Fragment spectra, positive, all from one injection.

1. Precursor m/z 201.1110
strong (>30%): 123.0808 [C8H11O+] 155.1089 183.1005 [C10H15O3+]
medium (5-30%): 95.0866 99.0421 107.0836 109.0659 109.1026 113.0595 [C6H9O2+] 119.0798 122.1010 124.0808 125.0753 127.0342 127.1098 137.0947 [C9H13O+] 138.0970 153.9551 158.9619 173.1162 [C9H17O3+] 177.9561 201.1115 [precursor]
-> Ion formula probably C10H17O4+. The call may need more than this one scan. Observed at 2.8 min.

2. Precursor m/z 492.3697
strong (>30%): 474.3552 [C29H48NO4+] 475.3630 [C29H49NO4+•]
medium (5-30%): 128.0724 129.0495 196.1257 197.1430 230.1510 300.2387 317.2370 448.1606 476.3651
weak (<5%): 87.0434 [C4H7O2+] 128.0990 141.0702 [C11H9+] 145.0964 147.0954 224.1199 300.0533 365.1636 433.2071 472.3298 472.3975
-> Ion C29H50NO5+, likely [M+H]+ of C29H49NO5; structure open. This scan alone may not settle the call. Observed at 3.7 min.

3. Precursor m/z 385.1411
strong (>30%): 181.0861 [C10H13O3+] 237.0563 [C12H13O3S+] 314.1050 [C14H20NO5S+] 326.1043 [C15H20NO5S+] 385.1414 [precursor]
medium (5-30%): 88.0380 [C3H6NO2+] 181.0347 [C8H7NO4+•] 182.0889 183.0994 [C10H15O3+] 193.0314 [C10H9O2S+] 194.0329 205.0862 [C12H13O3+] 207.0067 220.0987 [C9H18NO3S+] 222.1093 225.0580 [C11H13O3S+] 226.0587 227.0745 [C14H13NS+•] 238.0599 239.0750 [C15H13NS+•] 295.0854 [C14H17NO4S+•] 327.1129 [C15H21NO5S+•]
-> Ion formula probably C17H25N2O6S+. Observed at 2.1 min.

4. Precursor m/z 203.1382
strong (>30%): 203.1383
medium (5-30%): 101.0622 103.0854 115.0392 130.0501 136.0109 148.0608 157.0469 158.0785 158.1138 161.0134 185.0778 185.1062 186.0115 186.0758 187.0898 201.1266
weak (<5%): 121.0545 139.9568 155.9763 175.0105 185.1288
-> Ion C9H19N2O3+, likely [M+H]+ of C9H18N2O3; structure open. Observed at 0.5 min.

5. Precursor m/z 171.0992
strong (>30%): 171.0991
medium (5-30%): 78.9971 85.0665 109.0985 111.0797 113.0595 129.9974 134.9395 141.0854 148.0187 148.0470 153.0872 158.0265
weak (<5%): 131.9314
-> Precursor loses H2O to 153.0872. By mass alone: 113.0595 C6H9O2+. Observed at 1.0 min.

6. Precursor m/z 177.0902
strong (>30%): 107.0484 [C7H7O+] 133.0640 [C9H9O+] 177.0892 [precursor]
medium (5-30%): 119.0471 134.0632 135.0246 138.9756 144.0420 148.8953 149.0952 [C10H13O+] 159.0813 166.0362
weak (<5%): 91.0542 [C7H7+] 105.0651 108.0517 132.0588 136.0742 159.0522 168.0463 175.0296
-> Ion C11H13O2+, likely [M+H]+ of C11H12O2; structure open. This scan alone may not settle the call. Observed at 3.5 min.

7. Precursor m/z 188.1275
strong (>30%): 86.0957 [C5H12N+] 132.1007 [C6H14NO2+] 142.1214 [C8H16NO+] 188.1259 [precursor]
medium (5-30%): 131.0897 146.9609 163.9403 170.1176 [C9H16NO2+] 181.9510 184.9892
weak (<5%): 105.9418 119.9494 143.1249 177.0897 179.0180 182.9573
-> Ion C9H18NO3+, likely [M+H]+ of C9H17NO3; structure open. Class: Carboxylic acids and derivatives. This scan alone may not settle the call. Observed at 2.9 min.

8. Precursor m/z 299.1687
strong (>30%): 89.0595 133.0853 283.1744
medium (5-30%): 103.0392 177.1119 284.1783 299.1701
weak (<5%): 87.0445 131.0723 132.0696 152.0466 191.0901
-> Candidate ion formulas, none certain: C12H27O8+, score 0.53. Top candidate: [M+H]+ of C12H26O8. Under C12H27O8+: main product ions: 177.1119 C8H17O4+, 133.0853 C6H13O3+, 103.0392 C4H7O3+, 89.0595 C4H9O2+, 87.0445 C4H7O2+. Observed at 2.2 min.

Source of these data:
Species: Homo sapiens
Mass spectrometer: maXis
Study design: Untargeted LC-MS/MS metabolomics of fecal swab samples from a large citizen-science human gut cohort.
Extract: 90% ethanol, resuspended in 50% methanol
Clinical group: unhealthy (not otherwise specified)
Material: feces
Data set: AmericanGut3K dataset
Tags: Fecal
